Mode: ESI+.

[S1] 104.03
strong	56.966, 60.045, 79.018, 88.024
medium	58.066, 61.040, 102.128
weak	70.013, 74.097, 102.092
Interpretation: Unknown. Observed at 21.9 min.

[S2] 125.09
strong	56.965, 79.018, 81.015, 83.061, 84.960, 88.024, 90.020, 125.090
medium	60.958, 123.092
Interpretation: No confident match or formula. Observed at 21.9 min.

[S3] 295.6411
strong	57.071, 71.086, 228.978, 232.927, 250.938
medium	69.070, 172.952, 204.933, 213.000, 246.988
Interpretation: Fragments with one fitting formula: 71.086 C5H11+, 69.070 C5H9+. Observed at 21.9 min.

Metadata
Species: Nostoc punctiforme
Acquired on: Q Exactive
Preparation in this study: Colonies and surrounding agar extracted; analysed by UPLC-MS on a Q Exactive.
Medium: BG11 agar (with nitrogen)
Extract: colony and surrounding agar
Strain: ATCC 29133 (PCC 73102)
Genotype: pks2 knockout
Study: Nostoc punctiforme ATCC 29133
